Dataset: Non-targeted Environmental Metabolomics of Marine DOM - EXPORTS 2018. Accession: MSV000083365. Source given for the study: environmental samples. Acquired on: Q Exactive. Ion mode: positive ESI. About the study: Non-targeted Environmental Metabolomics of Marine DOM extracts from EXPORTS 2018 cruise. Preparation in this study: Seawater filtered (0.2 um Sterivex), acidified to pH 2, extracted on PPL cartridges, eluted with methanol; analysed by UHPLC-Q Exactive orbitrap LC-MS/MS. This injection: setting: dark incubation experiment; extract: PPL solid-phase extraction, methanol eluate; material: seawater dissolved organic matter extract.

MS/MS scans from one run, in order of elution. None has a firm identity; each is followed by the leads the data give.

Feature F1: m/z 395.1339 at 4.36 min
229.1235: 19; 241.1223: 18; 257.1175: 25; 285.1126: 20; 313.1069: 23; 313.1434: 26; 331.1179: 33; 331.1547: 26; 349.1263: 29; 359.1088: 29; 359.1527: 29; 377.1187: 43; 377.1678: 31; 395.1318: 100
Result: Ion C19H23O9+, likely [M+H]+ of C19H22O9; structure open.
Peak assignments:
  m/z 229.1235 C15H17O2+
  m/z 241.1223 C16H17O2+
  m/z 257.1175 C16H17O3+
  m/z 285.1126 C17H17O4+
  m/z 313.1069 C18H17O5+
  m/z 331.1179 C18H19O6+
  m/z 395.1318 C19H23O9+ precursor

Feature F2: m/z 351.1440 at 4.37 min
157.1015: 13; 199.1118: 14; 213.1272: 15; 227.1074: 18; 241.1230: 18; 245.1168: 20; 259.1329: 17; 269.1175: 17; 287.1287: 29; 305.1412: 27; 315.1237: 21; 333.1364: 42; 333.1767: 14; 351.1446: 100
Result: Ion C18H23O7+, likely [M+H]+ of C18H22O7; structure open.
Peak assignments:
  m/z 157.1015 C12H13+
  m/z 199.1118 C14H15O+
  m/z 213.1272 C15H17O+
  m/z 227.1074 C15H15O2+
  m/z 241.1230 C16H17O2+
  m/z 245.1168 C15H17O3+
  m/z 259.1329 C16H19O3+
  m/z 269.1175 C17H17O3+
  m/z 287.1287 C17H19O4+
  m/z 315.1237 C18H19O5+
  m/z 351.1446 C18H23O7+ precursor

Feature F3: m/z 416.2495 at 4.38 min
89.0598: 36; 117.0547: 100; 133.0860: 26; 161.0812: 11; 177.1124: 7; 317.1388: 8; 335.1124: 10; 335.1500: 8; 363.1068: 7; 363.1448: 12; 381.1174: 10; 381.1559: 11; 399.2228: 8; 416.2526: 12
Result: Tentatively COC(=O)COCCOCCOCCOCCOCCOCCOCCO or a related isomer (C17H34O10, [M+NH4]+). Class: Carboxylic acids and derivatives.
Chance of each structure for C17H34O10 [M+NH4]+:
  COC(=O)COCCOCCOCCOCCOCCOCCOCCO 0.38
  none of these 0.62
Peak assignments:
  m/z 89.0598 C4H9O2+
  m/z 117.0547 C5H9O3+
  m/z 133.0860 C6H13O3+
  m/z 161.0812 C7H13O4+
  m/z 177.1124 C8H17O4+
  m/z 399.2228 C17H35O10+
  m/z 416.2526 C17H38NO10+ precursor

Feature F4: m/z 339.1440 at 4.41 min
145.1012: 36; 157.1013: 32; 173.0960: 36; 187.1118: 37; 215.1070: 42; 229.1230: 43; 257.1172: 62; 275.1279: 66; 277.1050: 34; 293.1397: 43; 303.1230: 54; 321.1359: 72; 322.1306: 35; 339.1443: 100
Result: Ion C17H23O7+, likely [M+H]+ of C17H22O7; structure open.
Peak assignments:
  m/z 145.1012 C11H13+
  m/z 157.1013 C12H13+
  m/z 173.0960 C12H13O+
  m/z 187.1118 C13H15O+
  m/z 215.1070 C14H15O2+
  m/z 229.1230 C15H17O2+
  m/z 257.1172 C16H17O3+
  m/z 275.1279 C16H19O4+
  m/z 293.1397 C16H21O5+
  m/z 303.1230 C17H19O5+
  m/z 339.1443 C17H23O7+ precursor

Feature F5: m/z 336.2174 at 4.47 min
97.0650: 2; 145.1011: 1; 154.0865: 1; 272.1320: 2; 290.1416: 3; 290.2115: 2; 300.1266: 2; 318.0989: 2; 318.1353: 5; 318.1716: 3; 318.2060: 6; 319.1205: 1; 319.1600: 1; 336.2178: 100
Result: Best ion formula, uncertain: C19H30NO4+.
Peak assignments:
  m/z 97.0650 C6H9O+
  m/z 145.1011 C11H13+
  m/z 154.0865 C8H12NO2+
  m/z 290.2115 C18H28NO2+
  m/z 318.2060 C19H28NO3+
  m/z 336.2178 C19H30NO4+ precursor

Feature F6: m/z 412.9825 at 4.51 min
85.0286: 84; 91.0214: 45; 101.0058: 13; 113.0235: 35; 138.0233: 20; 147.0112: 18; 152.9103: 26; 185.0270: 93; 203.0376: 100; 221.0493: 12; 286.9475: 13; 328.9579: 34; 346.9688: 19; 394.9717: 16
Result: Reads as metal adduct ion.

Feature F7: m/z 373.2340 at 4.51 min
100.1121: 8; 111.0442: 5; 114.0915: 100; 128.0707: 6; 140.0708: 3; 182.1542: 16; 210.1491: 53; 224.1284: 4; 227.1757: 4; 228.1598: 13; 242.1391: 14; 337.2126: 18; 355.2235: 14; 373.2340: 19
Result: Tentatively O=C(O)CCCCC(=O)NCCCCCCNC(=O)CCCCC(=O)O or a related isomer (C18H32N2O6, [M+H]+).
Chance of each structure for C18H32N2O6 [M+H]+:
  O=C(O)CCCCC(=O)NCCCCCCNC(=O)CCCCC(=O)O 0.25
  none of these 0.75
Peak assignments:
  m/z 100.1121 C6H14N+
  m/z 111.0442 C6H7O2+
  m/z 114.0915 C6H12NO+
  m/z 128.0707 C6H10NO2+
  m/z 182.1542 C11H20NO+
  m/z 210.1491 C12H20NO2+
  m/z 224.1284 C12H18NO3+
  m/z 228.1598 C12H22NO3+
  m/z 242.1391 C12H20NO4+
  m/z 337.2126 C18H29N2O4+
  m/z 355.2235 C18H31N2O5+
  m/z 373.2340 C18H33N2O6+ precursor

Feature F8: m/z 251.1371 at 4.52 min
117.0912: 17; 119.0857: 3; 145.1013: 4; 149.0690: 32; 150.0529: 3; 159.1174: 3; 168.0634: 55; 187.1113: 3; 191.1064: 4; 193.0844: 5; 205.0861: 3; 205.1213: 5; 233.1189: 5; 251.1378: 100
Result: Best ion formula, uncertain: C11H20N2NaO3+.
Peak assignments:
  m/z 117.0912 C6H13O2+
  m/z 119.0857 C9H11+
  m/z 149.0690 C6H10N2NaO+
  m/z 150.0529 C6H9NNaO2+
  m/z 168.0634 C6H11NNaO3+
  m/z 193.0844 C9H14NaO3+
  m/z 251.1378 C11H20N2NaO3+ precursor

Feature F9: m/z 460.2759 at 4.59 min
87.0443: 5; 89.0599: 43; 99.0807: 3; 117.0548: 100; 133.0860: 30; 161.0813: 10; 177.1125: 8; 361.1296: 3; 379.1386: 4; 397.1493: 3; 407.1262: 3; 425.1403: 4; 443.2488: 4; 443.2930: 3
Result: Likely COC(=O)COCCOCCOCCOCCOCCOCCOCCOCCO (C19H38O11, [M+NH4]+). Class: Carboxylic acids and derivatives.
Chance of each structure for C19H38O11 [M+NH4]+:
  COC(=O)COCCOCCOCCOCCOCCOCCOCCOCCO 0.72
  O=C(O)CCOCCOCCOCCOCCOCCOCCOCCOCCO 0.05
  none of these 0.23
Peak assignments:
  m/z 87.0443 C4H7O2+
  m/z 89.0599 C4H9O2+ from *CCOCCO
  m/z 117.0548 C5H9O3+
  m/z 133.0860 C6H13O3+ from *CCOCCOCCO
  m/z 161.0813 C7H13O4+
  m/z 177.1125 C8H17O4+ from *CCOCCOCCOCCO
  m/z 443.2488 C19H39O11+

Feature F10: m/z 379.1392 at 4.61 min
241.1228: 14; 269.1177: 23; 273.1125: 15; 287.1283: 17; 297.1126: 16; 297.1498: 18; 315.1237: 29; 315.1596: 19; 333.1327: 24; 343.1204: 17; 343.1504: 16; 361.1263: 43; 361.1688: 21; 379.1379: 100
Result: Composition C19H23O8+; not identified further.
Peak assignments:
  m/z 241.1228 C16H17O2+
  m/z 269.1177 C17H17O3+
  m/z 273.1125 C16H17O4+
  m/z 287.1283 C17H19O4+
  m/z 297.1126 C18H17O4+
  m/z 315.1237 C18H19O5+
  m/z 333.1327 C18H21O6+
  m/z 379.1379 C19H23O8+ precursor

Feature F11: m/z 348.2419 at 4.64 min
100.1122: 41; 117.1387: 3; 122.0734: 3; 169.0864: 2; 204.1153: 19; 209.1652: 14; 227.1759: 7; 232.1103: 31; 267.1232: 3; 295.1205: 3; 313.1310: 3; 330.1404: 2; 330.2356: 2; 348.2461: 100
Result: By mass alone: 117.1387 C6H17N2+, 100.1122 C6H14N+. Formula: undetermined. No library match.

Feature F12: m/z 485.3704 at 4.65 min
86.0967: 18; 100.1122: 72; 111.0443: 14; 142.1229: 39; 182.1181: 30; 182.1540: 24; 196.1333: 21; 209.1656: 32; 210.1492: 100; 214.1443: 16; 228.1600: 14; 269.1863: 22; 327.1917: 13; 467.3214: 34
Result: Ranked ion formulas (unconfirmed): C25H49N4O5+ 0.52. Top candidate: [M+H]+ of C25H48N4O5. If C25H49N4O5+: fragments: 327.1917 C16H27N2O5+, 269.1863 C14H25N2O3+, 228.1600 C12H22NO3+, 214.1443 C11H20NO3+, 210.1492 C12H20NO2+, 209.1656 C12H21N2O+, 196.1333 C11H18NO2+, 182.1540 C11H20NO+, 182.1181 C10H16NO2+, 142.1229 C8H16NO+, 111.0443 C6H7O2+, 100.1122 C6H14N+, 86.0967 C5H12N+. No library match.

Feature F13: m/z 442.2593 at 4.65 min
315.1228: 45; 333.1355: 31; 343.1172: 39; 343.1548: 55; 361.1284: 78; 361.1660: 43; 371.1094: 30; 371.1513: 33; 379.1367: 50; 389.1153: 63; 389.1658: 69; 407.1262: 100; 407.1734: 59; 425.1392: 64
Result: Formula: undetermined. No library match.

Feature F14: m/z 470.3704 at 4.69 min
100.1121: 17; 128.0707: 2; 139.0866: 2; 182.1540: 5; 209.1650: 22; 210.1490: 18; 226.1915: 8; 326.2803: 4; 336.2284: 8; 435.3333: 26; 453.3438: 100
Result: [M+NH4]+ of C24H44N4O4; best candidate, uncertain: O=C1CCCCC(=O)NCCCCCCNC(=O)CCCCC(=O)NCCCCCCN1. Class: Lactams.
Chance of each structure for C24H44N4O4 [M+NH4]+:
  O=C1CCCCC(=O)NCCCCCCNC(=O)CCCCC(=O)NCCCCCCN1 0.68
  none of these 0.32
Peak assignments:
  m/z 100.1121 C6H14N+
  m/z 182.1540 C11H20NO+
  m/z 209.1650 C12H21N2O+
  m/z 210.1490 C12H20NO2+
  m/z 226.1915 C12H24N3O+
  m/z 326.2803 C18H36N3O2+
  m/z 435.3333 C24H43N4O3+
  m/z 453.3438 C24H45N4O4+

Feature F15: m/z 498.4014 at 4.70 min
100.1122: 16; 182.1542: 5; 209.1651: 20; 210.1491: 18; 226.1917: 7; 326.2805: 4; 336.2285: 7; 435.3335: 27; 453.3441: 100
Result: Mass differences fit C2H7N to 453.3441. By mass alone: 100.1122 C6H14N+. Formula: undetermined. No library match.

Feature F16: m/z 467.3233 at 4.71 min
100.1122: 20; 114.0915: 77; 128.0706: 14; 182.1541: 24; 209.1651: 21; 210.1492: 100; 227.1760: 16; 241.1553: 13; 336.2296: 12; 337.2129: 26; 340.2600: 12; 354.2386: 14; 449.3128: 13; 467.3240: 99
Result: Ion C24H43N4O5+, likely [M+H]+ of C24H42N4O5; structure open.
Peak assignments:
  m/z 100.1122 C6H14N+
  m/z 114.0915 C6H12NO+
  m/z 128.0706 C6H10NO2+
  m/z 182.1541 C11H20NO+
  m/z 209.1651 C12H21N2O+
  m/z 210.1492 C12H20NO2+
  m/z 227.1760 C12H23N2O2+
  m/z 241.1553 C12H21N2O3+
  m/z 337.2129 C18H29N2O4+
  m/z 340.2600 C18H34N3O3+
  m/z 354.2386 C18H32N3O4+
  m/z 449.3128 C24H41N4O4+
  m/z 467.3240 C24H43N4O5+ precursor

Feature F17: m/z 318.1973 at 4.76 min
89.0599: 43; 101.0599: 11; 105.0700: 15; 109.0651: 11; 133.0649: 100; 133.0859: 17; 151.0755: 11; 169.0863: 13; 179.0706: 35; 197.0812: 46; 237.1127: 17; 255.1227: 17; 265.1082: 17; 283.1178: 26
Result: By mass alone: 109.0651 C7H9O+, 105.0700 C8H9+, 101.0599 C5H9O2+, 89.0599 C4H9O2+. Formula: undetermined. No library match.

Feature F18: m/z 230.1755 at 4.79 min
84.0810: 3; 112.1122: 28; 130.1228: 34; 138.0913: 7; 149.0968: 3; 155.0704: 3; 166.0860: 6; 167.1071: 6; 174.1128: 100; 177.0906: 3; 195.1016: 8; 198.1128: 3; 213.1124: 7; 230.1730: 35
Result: Likely Icaridin, CCC(C)OC(=O)N1CCCCC1CCO (C12H23NO3, [M+H]+). Class: Piperidines.
Chance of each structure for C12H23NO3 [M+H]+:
  Icaridin, CCC(C)OC(=O)N1CCCCC1CCO 0.79
  none of these 0.21
Peak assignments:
  m/z 112.1122 C7H14N+
  m/z 130.1228 C7H16NO+ from *N1CCCCC1CCO
  m/z 167.1071 C10H15O2+
  m/z 174.1128 C8H16NO3+ from *OC(=O)N1CCCCC1CCO
  m/z 230.1730 C12H24NO3+ precursor

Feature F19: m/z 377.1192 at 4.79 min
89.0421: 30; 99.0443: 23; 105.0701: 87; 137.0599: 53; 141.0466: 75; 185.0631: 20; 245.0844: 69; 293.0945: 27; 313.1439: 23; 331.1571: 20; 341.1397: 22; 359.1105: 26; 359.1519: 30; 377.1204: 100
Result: Likely calcium adduct ion: CaC17H25N2O3S+.

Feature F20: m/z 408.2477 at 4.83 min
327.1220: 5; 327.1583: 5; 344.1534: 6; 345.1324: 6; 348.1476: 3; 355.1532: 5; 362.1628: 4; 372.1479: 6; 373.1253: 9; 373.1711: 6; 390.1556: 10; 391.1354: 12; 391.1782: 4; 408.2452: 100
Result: Composition C19H35N3NaO5+; not identified further. Another ion of the same compound would help confirm this.

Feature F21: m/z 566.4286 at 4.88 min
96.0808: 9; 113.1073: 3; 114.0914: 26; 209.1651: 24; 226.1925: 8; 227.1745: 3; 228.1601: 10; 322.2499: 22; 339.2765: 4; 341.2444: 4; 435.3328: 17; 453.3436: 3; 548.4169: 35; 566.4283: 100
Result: [M+H]+ of C30H55N5O5; best candidate, uncertain: O=C1CCCCCNC(=O)CCCCCNC(=O)CCCCCNC(=O)CCCCCNC(=O)CCCCCN1.
Chance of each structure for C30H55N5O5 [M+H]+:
  O=C1CCCCCNC(=O)CCCCCNC(=O)CCCCCNC(=O)CCCCCNC(=O)CCCCCN1 0.58
  none of these 0.42
Peak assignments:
  m/z 96.0808 C6H10N+
  m/z 113.1073 C6H13N2+
  m/z 114.0914 C6H12NO+
  m/z 209.1651 C12H21N2O+
  m/z 226.1925 C12H24N3O+
  m/z 228.1601 C12H22NO3+
  m/z 322.2499 C18H32N3O2+
  m/z 339.2765 C18H35N4O2+
  m/z 341.2444 C18H33N2O4+
  m/z 435.3328 C24H43N4O3+
  m/z 453.3436 C24H45N4O4+
  m/z 548.4169 C30H54N5O4+
  m/z 566.4283 C30H56N5O5+ precursor

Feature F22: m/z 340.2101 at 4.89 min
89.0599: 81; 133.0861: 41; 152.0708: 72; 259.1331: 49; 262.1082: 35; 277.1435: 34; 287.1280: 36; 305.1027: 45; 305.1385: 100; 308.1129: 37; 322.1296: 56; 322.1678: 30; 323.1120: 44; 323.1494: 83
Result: By mass alone: 152.0708 C8H10NO2+, 133.0861 C6H13O3+, 89.0599 C4H9O2+. Formula: undetermined. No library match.

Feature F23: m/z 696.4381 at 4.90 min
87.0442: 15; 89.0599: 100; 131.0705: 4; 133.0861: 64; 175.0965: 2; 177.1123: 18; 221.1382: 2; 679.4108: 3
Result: Likely HO-PEG15-OH, OCCOCCOCCOCCOCCOCCOCCOCCOCCOCCOCCOCCOCCOCCOCCO (C30H62O16, [M+NH4]+). Class: Organooxygen compounds.
Chance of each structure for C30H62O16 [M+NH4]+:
  HO-PEG15-OH, OCCOCCOCCOCCOCCOCCOCCOCCOCCOCCOCCOCCOCCOCCOCCO 0.89
  none of these 0.11
Peak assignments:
  m/z 87.0442 C4H7O2+
  m/z 89.0599 C4H9O2+ from *CCOCCO
  m/z 131.0705 C6H11O3+
  m/z 133.0861 C6H13O3+ from *CCOCCOCCO
  m/z 177.1123 C8H17O4+ from *CCOCCOCCOCCO

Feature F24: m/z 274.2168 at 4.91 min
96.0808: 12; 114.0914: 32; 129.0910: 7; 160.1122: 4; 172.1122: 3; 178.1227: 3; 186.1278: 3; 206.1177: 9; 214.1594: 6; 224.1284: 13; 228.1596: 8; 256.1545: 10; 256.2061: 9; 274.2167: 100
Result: Best ion formula, uncertain: C18H28NO+.
Peak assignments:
  m/z 96.0808 C6H10N+
  m/z 114.0914 C6H12NO+
  m/z 160.1122 C11H14N+
  m/z 172.1122 C12H14N+
  m/z 178.1227 C11H16NO+
  m/z 186.1278 C13H16N+
  m/z 214.1594 C15H20N+
  m/z 256.2061 C18H26N+
  m/z 274.2167 C18H28NO+ precursor

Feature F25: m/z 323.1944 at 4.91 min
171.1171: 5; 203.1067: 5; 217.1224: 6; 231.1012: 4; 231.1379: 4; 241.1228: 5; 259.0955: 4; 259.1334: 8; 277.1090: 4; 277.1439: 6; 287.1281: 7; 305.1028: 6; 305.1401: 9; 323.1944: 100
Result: Ion C15H28N2NaO4+, likely [M+Na]+ of C15H28N2O4; structure open. Another ion of the same compound would help confirm this.
Peak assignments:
  m/z 171.1171 C13H15+
  m/z 203.1067 C13H15O2+
  m/z 217.1224 C14H17O2+
  m/z 231.1379 C15H19O2+
  m/z 323.1944 C15H28N2NaO4+ precursor

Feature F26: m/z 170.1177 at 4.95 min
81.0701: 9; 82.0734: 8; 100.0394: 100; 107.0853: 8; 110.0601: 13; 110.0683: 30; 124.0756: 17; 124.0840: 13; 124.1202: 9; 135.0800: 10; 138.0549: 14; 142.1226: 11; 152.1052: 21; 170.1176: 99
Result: Ion C9H16NO2+, likely [M+H]+ of C9H15NO2; structure open.
Peak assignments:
  m/z 81.0701 C6H9+
  m/z 100.0394 C4H6NO2+
  m/z 107.0853 C8H11+
  m/z 110.0601 C6H8NO+
  m/z 124.0756 C7H10NO+
  m/z 135.0800 C9H11O+
  m/z 142.1226 C8H16NO+
  m/z 170.1176 C9H16NO2+ precursor

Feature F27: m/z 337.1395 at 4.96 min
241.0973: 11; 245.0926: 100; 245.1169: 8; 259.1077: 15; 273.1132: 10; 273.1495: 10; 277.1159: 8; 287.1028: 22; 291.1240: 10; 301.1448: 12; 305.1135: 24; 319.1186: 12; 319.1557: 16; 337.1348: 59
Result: Mass differences fit CH4O to 305.1135. Ranked ion formulas (unconfirmed): C16H21N2O6+ 0.41. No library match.

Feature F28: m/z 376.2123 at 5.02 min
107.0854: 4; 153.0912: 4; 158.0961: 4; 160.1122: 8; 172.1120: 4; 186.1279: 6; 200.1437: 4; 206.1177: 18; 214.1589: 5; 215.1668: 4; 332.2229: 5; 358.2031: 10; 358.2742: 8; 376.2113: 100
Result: Best ion formula, uncertain: C21H30NO5+.
Peak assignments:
  m/z 107.0854 C8H11+
  m/z 153.0912 C9H13O2+
  m/z 158.0961 C11H12N+
  m/z 160.1122 C11H14N+
  m/z 172.1120 C12H14N+
  m/z 186.1279 C13H16N+
  m/z 200.1437 C14H18N+
  m/z 206.1177 C12H16NO2+
  m/z 214.1589 C15H20N+
  m/z 215.1668 C15H21N+•
  m/z 332.2229 C20H30NO3+
  m/z 376.2113 C21H30NO5+ precursor

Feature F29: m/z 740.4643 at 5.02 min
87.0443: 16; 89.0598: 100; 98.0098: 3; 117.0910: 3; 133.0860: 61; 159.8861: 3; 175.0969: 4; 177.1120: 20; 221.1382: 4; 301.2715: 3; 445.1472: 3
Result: Likely HO-PEG16-OH, OCCOCCOCCOCCOCCOCCOCCOCCOCCOCCOCCOCCOCCOCCOCCOCCO (C32H66O17, [M+NH4]+). Class: Organooxygen compounds.
Chance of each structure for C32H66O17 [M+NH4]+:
  HO-PEG16-OH, OCCOCCOCCOCCOCCOCCOCCOCCOCCOCCOCCOCCOCCOCCOCCOCCO 0.83
  none of these 0.17
Peak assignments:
  m/z 87.0443 C4H7O2+
  m/z 89.0598 C4H9O2+ from *CCOCCO
  m/z 133.0860 C6H13O3+ from *CCOCCOCCO
  m/z 177.1120 C8H17O4+ from *CCOCCOCCOCCO
  m/z 221.1382 C10H21O5+ from *CCOCCOCCOCCOCCO
